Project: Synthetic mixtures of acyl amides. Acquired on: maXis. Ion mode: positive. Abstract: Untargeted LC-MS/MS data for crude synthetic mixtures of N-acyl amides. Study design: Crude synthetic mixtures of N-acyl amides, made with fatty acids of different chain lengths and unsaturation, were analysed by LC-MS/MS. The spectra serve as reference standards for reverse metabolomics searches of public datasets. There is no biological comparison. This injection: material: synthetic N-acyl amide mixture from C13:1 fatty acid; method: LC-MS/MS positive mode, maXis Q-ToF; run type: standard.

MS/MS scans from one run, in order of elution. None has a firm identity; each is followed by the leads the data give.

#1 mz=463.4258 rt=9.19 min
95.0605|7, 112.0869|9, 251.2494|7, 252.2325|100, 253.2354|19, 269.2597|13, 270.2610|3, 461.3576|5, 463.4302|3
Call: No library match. Ranked ion formulas (unconfirmed): C29H55N2O2+ (38% of fragment height). Fragments with one fitting formula: 95.0605 C5H7N2+.

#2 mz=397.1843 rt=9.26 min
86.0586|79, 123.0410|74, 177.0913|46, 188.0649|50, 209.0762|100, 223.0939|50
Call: Ion C18H30NaO8+, likely [M+Na]+ of C18H30O8; structure open. A better scan would help confirm this.
Peak formulas, by exact mass: 123.0410 C5H8NaO2+; 177.0913 C11H13O2+; 223.0939 C10H16NaO4+

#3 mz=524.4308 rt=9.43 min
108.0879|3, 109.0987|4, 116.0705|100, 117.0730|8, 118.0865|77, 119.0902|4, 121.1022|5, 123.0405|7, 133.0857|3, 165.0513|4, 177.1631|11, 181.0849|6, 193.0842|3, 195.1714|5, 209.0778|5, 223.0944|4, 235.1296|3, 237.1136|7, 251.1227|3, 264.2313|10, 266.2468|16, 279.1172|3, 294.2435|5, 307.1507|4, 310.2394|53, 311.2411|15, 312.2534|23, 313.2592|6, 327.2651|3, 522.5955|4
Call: Ion C31H58NO5+, likely [M+H]+ of C31H57NO5; structure open. Class: Carboxylic acids and derivatives.
Peak formulas, by exact mass: 116.0705 C5H10NO2+; 118.0865 C5H12NO2+; 177.1631 C13H21+; 181.0849 C10H13O3+; 264.2313 C17H30NO+; 266.2468 C17H32NO+; 312.2534 C18H34NO3+

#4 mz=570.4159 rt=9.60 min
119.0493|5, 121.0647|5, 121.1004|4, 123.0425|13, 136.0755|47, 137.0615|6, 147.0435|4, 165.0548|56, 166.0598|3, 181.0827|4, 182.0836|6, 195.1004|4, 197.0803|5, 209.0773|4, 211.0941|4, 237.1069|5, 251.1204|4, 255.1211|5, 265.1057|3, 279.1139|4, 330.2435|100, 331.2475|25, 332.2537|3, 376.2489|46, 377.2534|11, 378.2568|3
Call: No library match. Formula: undetermined. Fragments with one fitting formula: 136.0755 C8H10NO+, 121.0647 C8H9O+. Possible markers: 136.0755 (tyrosine immonium).

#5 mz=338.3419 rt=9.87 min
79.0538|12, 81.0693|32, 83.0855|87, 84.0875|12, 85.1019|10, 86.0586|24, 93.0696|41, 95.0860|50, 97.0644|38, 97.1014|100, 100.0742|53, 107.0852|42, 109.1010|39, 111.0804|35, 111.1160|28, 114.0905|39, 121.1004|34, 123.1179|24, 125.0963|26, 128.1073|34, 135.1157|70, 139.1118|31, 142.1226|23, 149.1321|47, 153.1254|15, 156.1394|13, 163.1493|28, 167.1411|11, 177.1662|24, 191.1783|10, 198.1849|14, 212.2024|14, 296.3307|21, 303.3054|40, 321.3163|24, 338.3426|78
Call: Ion C22H44NO+, likely [M+H]+ of C22H43NO; structure open. Class: Fatty Acyls.
Peak formulas, by exact mass: 79.0538 C6H7+; 81.0693 C6H9+; 83.0855 C6H11+; 85.1019 C6H13+; 93.0696 C7H9+; 95.0860 C7H11+; 97.0644 C6H9O+; 97.1014 C7H13+; 107.0852 C8H11+; 109.1010 C8H13+; 111.0804 C7H11O+; 111.1160 C8H15+; 114.0905 C6H12NO+; 121.1004 C9H13+; 125.0963 C8H13O+; 128.1073 C7H14NO+; 135.1157 C10H15+; 139.1118 C9H15O+; 142.1226 C8H16NO+; 149.1321 C11H17+; 198.1849 C12H24NO+; 296.3307 C20H42N+ (loss of C2H2O); 338.3426 precursor

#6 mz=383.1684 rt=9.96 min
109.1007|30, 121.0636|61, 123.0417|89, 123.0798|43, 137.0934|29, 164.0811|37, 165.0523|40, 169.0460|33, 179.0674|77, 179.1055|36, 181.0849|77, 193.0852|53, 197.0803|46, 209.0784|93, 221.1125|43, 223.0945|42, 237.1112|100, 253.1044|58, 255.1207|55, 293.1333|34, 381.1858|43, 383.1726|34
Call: Ion C17H28NaO8+, likely [M+Na]+ of C17H28O8; structure open.
Peak formulas, by exact mass: 109.1007 C8H13+; 121.0636 C8H9O+; 123.0417 C5H8NaO2+; 123.0798 C8H11O+; 137.0934 C7H14NaO+; 165.0523 C7H10NaO3+; 169.0460 C6H10NaO4+; 179.0674 C8H12NaO3+; 179.1055 C11H15O2+; 181.0849 C10H13O3+; 193.0852 C11H13O3+; 197.0803 C10H13O4+; 209.0784 C9H14NaO4+; 223.0945 C10H16NaO4+; 237.1112 C13H17O4+; 253.1044 C11H18NaO5+

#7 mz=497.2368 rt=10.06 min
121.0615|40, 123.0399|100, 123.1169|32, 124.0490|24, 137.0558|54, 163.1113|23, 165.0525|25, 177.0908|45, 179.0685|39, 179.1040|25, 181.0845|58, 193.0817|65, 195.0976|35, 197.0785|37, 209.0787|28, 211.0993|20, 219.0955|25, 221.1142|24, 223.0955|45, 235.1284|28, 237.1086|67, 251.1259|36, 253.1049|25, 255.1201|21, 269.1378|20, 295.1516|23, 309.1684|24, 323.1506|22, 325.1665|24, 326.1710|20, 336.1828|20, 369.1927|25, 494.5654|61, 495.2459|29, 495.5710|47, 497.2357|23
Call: Ion C23H38NaO10+, likely [M+Na]+ of C23H38O10; structure open. A better scan would help confirm this.
Peak formulas, by exact mass: 121.0615 C6H10NaO+; 123.1169 C9H15+; 163.1113 C11H15O+; 165.0525 C7H10NaO3+; 177.0908 C11H13O2+; 179.1040 C9H16NaO2+; 181.0845 C10H13O3+; 195.0976 C9H16NaO3+; 197.0785 C8H14NaO4+; 209.0787 C9H14NaO4+; 221.1142 C11H18NaO3+; 223.0955 C12H15O4+; 237.1086 C11H18NaO4+; 253.1049 C11H18NaO5+; 255.1201 C11H20NaO5+; 269.1378 C14H21O5+; 295.1516 C14H24NaO5+; 309.1684 C17H25O5+; 326.1710 C17H26O6+•; 497.2357 precursor

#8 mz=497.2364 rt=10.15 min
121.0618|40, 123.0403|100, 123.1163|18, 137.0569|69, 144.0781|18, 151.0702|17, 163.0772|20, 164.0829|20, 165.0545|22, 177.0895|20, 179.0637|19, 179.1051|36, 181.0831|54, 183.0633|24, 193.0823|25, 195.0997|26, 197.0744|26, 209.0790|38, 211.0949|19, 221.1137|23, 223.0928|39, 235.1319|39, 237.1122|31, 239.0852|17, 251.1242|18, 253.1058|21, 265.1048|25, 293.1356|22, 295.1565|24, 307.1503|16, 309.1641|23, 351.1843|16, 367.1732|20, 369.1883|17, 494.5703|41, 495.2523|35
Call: Ion C23H38NaO10+, likely [M+Na]+ of C23H38O10; structure open. A better scan would help confirm this.
Peak formulas, by exact mass: 121.0618 C6H10NaO+; 123.1163 C9H15+; 137.0569 C6H10NaO2+; 164.0829 C10H12O2+•; 165.0545 C9H9O3+; 177.0895 C11H13O2+; 181.0831 C8H14NaO3+; 193.0823 C9H14NaO3+; 211.0949 C11H15O4+; 221.1137 C11H18NaO3+; 223.0928 C10H16NaO4+; 235.1319 C14H19O3+; 237.1122 C13H17O4+; 239.0852 C19H11+; 251.1242 C12H20NaO4+; 253.1058 C13H17O5+; 265.1048 C12H18NaO5+; 293.1356 C14H22NaO5+; 307.1503 C15H24NaO5+

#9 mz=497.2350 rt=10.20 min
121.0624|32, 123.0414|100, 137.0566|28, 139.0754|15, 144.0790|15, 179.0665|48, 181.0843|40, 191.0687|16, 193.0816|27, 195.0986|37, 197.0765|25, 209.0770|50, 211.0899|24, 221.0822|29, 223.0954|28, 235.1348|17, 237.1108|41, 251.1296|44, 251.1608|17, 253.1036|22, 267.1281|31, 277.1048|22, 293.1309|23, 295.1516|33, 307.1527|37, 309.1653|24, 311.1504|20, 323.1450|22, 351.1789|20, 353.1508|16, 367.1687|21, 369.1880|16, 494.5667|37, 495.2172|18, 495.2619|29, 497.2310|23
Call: Ion formula probably C23H38NaO10+.
Peak formulas, by exact mass: 121.0624 C6H10NaO+; 123.0414 C5H8NaO2+; 137.0566 C6H10NaO2+; 139.0754 C8H11O2+; 179.0665 C8H12NaO3+; 195.0986 C9H16NaO3+; 209.0770 C9H14NaO4+; 223.0954 C12H15O4+; 237.1108 C13H17O4+; 251.1608 C13H24NaO3+; 253.1036 C11H18NaO5+; 277.1048 C13H18NaO5+; 295.1516 C14H24NaO5+; 307.1527 C17H23O5+; 309.1653 C15H26NaO5+; 323.1450 C15H24NaO6+; 351.1789 C19H27O6+; 497.2310 precursor

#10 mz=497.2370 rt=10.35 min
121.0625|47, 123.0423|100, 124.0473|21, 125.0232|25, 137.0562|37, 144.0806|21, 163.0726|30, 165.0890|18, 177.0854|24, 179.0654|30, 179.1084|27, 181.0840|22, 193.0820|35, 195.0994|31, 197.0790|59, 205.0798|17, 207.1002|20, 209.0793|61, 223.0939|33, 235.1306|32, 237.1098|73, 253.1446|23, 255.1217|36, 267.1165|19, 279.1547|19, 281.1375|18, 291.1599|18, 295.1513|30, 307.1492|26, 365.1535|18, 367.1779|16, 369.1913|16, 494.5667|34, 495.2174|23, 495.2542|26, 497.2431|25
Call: Ion formula probably C23H38NaO10+.
Peak formulas, by exact mass: 121.0625 C6H10NaO+; 123.0423 C5H8NaO2+; 125.0232 C6H5O3+; 137.0562 C6H10NaO2+; 163.0726 C8H12NaO2+; 165.0890 C8H14NaO2+; 181.0840 C8H14NaO3+; 193.0820 C9H14NaO3+; 195.0994 C9H16NaO3+; 207.1002 C12H15O3+; 209.0793 C11H13O4+; 223.0939 C10H16NaO4+; 235.1306 C12H20NaO3+; 237.1098 C11H18NaO4+; 255.1217 C13H19O5+; 267.1165 C21H15+; 279.1547 C14H24NaO4+; 281.1375 C15H21O5+; 295.1513 C14H24NaO5+; 307.1492 C15H24NaO5+; 369.1913 C19H29O7+

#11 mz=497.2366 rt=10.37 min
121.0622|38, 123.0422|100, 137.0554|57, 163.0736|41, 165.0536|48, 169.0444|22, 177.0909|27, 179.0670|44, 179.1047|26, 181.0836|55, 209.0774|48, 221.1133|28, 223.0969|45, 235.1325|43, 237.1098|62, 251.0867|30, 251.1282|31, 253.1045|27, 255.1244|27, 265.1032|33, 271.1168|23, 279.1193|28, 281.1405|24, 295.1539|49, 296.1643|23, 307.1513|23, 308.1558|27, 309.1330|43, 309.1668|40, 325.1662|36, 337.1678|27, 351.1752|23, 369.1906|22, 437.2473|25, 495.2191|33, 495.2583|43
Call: Ion C23H38NaO10+, likely [M+Na]+ of C23H38O10; structure open. A better scan would help confirm this.
Peak formulas, by exact mass: 121.0622 C6H10NaO+; 123.0422 C5H8NaO2+; 165.0536 C9H9O3+; 177.0909 C11H13O2+; 179.0670 C8H12NaO3+; 179.1047 C9H16NaO2+; 181.0836 C8H14NaO3+; 209.0774 C9H14NaO4+; 221.1133 C11H18NaO3+; 223.0969 C12H15O4+; 235.1325 C14H19O3+; 237.1098 C11H18NaO4+; 251.1282 C14H19O4+; 253.1045 C11H18NaO5+; 265.1032 C12H18NaO5+; 271.1168 C13H19O6+; 279.1193 C13H20NaO5+; 295.1539 C16H23O5+; 307.1513 C15H24NaO5+; 309.1330 C16H21O6+; 309.1668 C15H26NaO5+; 351.1752 C17H28NaO6+; 369.1906 C19H29O7+

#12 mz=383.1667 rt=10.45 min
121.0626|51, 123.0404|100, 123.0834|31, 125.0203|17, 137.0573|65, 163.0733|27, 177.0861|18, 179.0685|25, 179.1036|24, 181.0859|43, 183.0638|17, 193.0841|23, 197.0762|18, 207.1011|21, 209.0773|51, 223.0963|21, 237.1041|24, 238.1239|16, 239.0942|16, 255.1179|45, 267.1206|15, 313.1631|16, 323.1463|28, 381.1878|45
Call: Ion C17H28NaO8+, likely [M+Na]+ of C17H28O8; structure open.
Peak formulas, by exact mass: 121.0626 C6H10NaO+; 123.0404 C5H8NaO2+; 125.0203 C4H6NaO3+; 137.0573 C6H10NaO2+; 163.0733 C8H12NaO2+; 179.1036 C9H16NaO2+; 181.0859 C10H13O3+; 183.0638 C9H11O4+; 207.1011 C12H15O3+; 209.0773 C9H14NaO4+; 223.0963 C12H15O4+; 313.1631 C16H25O6+ (loss of CH3NaO2); 323.1463 C15H24NaO6+ (loss of C2H4O2)

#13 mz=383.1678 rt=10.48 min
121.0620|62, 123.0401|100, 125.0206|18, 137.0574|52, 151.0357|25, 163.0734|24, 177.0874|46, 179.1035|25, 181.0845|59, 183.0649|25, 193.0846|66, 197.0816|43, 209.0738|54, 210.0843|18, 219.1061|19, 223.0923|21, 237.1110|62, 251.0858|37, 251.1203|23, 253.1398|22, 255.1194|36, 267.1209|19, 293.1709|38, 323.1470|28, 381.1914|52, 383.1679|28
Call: Ion C17H28NaO8+, likely [M+Na]+ of C17H28O8; structure open.
Peak formulas, by exact mass: 121.0620 C6H10NaO+; 125.0206 C4H6NaO3+; 137.0574 C6H10NaO2+; 151.0357 C6H8NaO3+; 163.0734 C8H12NaO2+; 177.0874 C9H14NaO2+; 179.1035 C9H16NaO2+; 181.0845 C10H13O3+; 183.0649 C9H11O4+; 193.0846 C11H13O3+; 237.1110 C13H17O4+; 253.1398 C12H22NaO4+; 255.1194 C11H20NaO5+; 267.1209 C14H19O5+; 293.1709 C15H26NaO4+ (loss of C2H2O4); 383.1679 precursor

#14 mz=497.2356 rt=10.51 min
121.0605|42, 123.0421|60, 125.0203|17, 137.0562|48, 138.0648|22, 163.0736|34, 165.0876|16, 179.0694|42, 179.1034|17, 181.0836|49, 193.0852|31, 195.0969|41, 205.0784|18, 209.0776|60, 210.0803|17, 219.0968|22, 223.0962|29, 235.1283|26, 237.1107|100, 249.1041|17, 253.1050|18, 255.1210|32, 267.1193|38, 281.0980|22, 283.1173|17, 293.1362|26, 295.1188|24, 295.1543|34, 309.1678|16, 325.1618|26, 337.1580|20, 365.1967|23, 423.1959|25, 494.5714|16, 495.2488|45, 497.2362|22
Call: Ion formula probably C23H38NaO10+.
Peak formulas, by exact mass: 123.0421 C5H8NaO2+; 125.0203 C4H6NaO3+; 137.0562 C6H10NaO2+; 165.0876 C8H14NaO2+; 179.0694 C10H11O3+; 179.1034 C9H16NaO2+; 181.0836 C8H14NaO3+; 193.0852 C11H13O3+; 209.0776 C9H14NaO4+; 223.0962 C12H15O4+; 237.1107 C13H17O4+; 253.1050 C11H18NaO5+; 255.1210 C13H19O5+; 267.1193 C12H20NaO5+; 281.0980 C12H18NaO6+; 283.1173 C14H19O6+; 295.1543 C16H23O5+; 325.1618 C15H26NaO6+; 423.1959 C20H32NaO8+ (loss of C3H6O2); 497.2362 precursor

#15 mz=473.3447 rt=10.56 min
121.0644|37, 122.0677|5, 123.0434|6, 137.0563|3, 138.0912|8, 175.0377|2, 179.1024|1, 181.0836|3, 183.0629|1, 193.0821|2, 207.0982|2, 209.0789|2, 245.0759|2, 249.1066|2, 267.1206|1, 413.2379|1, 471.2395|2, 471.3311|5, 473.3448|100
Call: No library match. Formula: undetermined. Fragments with one fitting formula: 138.0912 C8H12NO+, 121.0644 C8H9O+.

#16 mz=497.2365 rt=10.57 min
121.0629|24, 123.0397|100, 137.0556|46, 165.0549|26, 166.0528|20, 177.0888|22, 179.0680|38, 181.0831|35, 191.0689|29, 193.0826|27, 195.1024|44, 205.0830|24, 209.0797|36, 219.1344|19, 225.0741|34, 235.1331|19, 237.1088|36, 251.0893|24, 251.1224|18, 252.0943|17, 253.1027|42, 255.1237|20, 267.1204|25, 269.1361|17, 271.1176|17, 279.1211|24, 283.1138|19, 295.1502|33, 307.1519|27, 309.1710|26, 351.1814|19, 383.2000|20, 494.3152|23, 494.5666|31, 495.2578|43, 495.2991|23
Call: Ion C23H38NaO10+, likely [M+Na]+ of C23H38O10; structure open. A better scan would help confirm this.
Peak formulas, by exact mass: 121.0629 C6H10NaO+; 165.0549 C9H9O3+; 177.0888 C9H14NaO2+; 179.0680 C8H12NaO3+; 181.0831 C8H14NaO3+; 191.0689 C11H11O3+; 193.0826 C9H14NaO3+; 205.0830 C10H14NaO3+; 209.0797 C11H13O4+; 219.1344 C12H20NaO2+; 225.0741 C11H13O5+; 235.1331 C14H19O3+; 237.1088 C11H18NaO4+; 251.0893 C11H16NaO5+; 253.1027 C11H18NaO5+; 267.1204 C12H20NaO5+; 269.1361 C12H22NaO5+; 271.1176 C13H19O6+; 279.1211 C15H19O5+; 283.1138 C12H20NaO6+; 295.1502 C14H24NaO5+
